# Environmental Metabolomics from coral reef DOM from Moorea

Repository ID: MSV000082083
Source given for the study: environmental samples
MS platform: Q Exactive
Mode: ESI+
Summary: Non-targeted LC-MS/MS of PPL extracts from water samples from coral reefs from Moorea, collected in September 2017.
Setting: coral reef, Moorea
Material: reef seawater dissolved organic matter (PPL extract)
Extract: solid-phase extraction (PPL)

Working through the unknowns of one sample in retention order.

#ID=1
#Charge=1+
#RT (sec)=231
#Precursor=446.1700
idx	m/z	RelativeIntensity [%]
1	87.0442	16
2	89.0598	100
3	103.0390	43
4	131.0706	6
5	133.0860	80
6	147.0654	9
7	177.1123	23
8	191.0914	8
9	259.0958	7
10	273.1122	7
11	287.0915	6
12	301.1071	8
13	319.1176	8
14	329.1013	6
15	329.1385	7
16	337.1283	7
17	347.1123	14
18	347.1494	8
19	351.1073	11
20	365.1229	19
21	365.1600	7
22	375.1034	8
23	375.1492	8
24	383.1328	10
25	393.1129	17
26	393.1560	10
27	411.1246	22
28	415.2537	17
Low-mass fragments fit 147.0654 C6H11O4+, 133.0860 C6H13O3+, 131.0706 C6H11O3+, 103.0390 C4H7O3+, 89.0598 C4H9O2+, 87.0442 C4H7O2+.

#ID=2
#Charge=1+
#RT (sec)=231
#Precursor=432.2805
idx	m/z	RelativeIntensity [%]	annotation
1	87.0442	5	C4H7O2+
2	89.0598	100	C4H9O2+ (*CCOCCO)
3	131.0703	2
4	133.0860	70	C6H13O3+ (*CCOCCOCCO)
5	177.1122	20	C8H17O4+ (*CCOCCOCCOCCO)
6	221.1385	4
7	371.2275	2
8	415.2539	18	C18H39O10+
Likely Nonaethylene glycol, OCCOCCOCCOCCOCCOCCOCCOCCOCCO (C18H38O10, [M+NH4]+). Likely class: Organooxygen compounds. Estimated probability 0.88.
Chance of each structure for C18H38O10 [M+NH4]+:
  Nonaethylene glycol, OCCOCCOCCOCCOCCOCCOCCOCCOCCO: 88%
  none of these: 12%

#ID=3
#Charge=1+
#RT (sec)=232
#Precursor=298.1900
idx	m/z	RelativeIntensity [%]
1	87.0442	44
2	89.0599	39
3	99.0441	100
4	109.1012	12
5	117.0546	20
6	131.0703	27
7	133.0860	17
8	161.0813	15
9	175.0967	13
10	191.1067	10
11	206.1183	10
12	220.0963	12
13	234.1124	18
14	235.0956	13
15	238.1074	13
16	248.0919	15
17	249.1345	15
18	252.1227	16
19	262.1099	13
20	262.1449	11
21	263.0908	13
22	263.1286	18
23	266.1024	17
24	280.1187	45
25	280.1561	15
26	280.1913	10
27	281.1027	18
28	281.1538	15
Low-mass fragments fit 133.0860 C6H13O3+, 109.1012 C8H13+, 89.0599 C4H9O2+, 87.0442 C4H7O2+.

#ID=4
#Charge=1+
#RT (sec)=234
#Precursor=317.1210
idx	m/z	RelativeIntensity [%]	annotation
1	83.0492	2	C5H7O+
2	93.0699	2	C7H9+
3	95.0493	2	C6H7O+
4	99.0441	2	C5H7O2+
5	105.0700	2	C8H9+
6	107.0855	2	C8H11+
7	109.0649	2	C7H9O+
8	119.0854	2	C9H11+
9	121.0649	2	C8H9O+
10	123.0804	2	C8H11O+
11	145.1013	2	C11H13+
12	147.0802	2	C10H11O+
13	159.0801	2	C11H11O+
14	169.1015	2
15	171.1168	2
16	183.1168	2
17	243.1382	2
18	245.0994	3	C9H18NaO6+
19	257.1302	5
20	271.1339	2
21	282.1050	2
22	285.0876	3
23	285.1232	3
24	289.0928	3
25	299.1017	3
26	299.1366	3
27	299.1729	2
28	317.1200	100	C12H22NaO8+ precursor
Ion formula probably C12H22NaO8+. This ion alone may not settle the call. Estimated probability 0.66.

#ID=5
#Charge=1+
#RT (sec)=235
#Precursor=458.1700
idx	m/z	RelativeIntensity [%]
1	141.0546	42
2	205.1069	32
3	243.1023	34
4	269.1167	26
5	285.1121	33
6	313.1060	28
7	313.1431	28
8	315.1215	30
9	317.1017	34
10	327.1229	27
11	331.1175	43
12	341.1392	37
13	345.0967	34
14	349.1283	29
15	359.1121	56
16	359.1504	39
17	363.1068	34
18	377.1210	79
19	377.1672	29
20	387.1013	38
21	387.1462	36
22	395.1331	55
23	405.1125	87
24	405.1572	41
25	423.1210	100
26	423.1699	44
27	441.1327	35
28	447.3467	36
Low-mass fragments fit 141.0546 C7H9O3+.

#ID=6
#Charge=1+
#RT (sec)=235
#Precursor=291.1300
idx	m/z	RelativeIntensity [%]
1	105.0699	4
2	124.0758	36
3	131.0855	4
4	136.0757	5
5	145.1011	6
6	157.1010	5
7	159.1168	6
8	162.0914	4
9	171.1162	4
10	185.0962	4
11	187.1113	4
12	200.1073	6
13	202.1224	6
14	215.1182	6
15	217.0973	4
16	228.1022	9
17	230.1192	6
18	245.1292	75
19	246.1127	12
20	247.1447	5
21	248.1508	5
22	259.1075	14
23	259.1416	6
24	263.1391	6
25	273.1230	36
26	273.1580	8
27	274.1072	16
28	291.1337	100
Low-mass fragments fit 136.0757 C8H10NO+, 131.0855 C10H11+, 124.0758 C7H10NO+, 105.0699 C8H9+.

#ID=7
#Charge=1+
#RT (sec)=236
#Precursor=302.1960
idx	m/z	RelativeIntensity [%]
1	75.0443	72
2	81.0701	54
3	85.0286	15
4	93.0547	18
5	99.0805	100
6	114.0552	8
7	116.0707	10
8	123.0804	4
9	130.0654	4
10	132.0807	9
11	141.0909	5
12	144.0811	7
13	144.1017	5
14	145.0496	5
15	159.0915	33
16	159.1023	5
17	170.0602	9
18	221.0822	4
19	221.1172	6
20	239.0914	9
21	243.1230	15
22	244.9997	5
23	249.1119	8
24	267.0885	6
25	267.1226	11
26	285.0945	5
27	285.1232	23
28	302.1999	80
Losses from the precursor: C3H9N to 243.1230. Low-mass fragments fit 159.0915 C10H11N2+, 145.0496 C6H9O4+, 116.0707 C5H10NO2+, 114.0552 C5H8NO2+, 99.0805 C6H11O+, 93.0547 C3H9O3+, 85.0286 C4H5O2+, 81.0701 C6H9+, 75.0443 C3H7O2+. Formula candidates: C15H28NO5+ (score 0.27, explains 66%).

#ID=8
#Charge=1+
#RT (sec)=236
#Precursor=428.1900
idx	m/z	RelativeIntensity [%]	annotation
1	227.1074	24	C15H15O2+
2	255.1022	25
3	257.1172	25
4	269.1178	26	C17H17O3+
5	273.1119	26
6	283.1302	23
7	285.1122	23	C17H17O4+
8	287.0916	22
9	287.1279	25	C17H19O4+
10	301.1077	35	C17H17O5+
11	301.1425	26
12	311.1270	25	C19H19O4+
13	315.1227	26	C18H19O5+
14	319.1187	26	C17H19O6+
15	329.1015	42	C18H17O6+
16	329.1385	63	C19H21O5+
17	333.0967	28	C17H17O7+
18	333.1340	22	C18H21O6+
19	347.1125	75	C18H19O7+
20	347.1499	45	C19H23O6+
21	357.1337	37	C20H21O6+
22	365.1231	66	C18H21O8+
23	375.1064	59
24	375.1450	74	C20H23O7+
25	393.1171	100
26	393.1562	75
27	411.1288	53
28	411.1683	36
Likely formula C20H26O9 ([M+NH4]+, ion C20H30NO9+). Estimated probability 0.96.
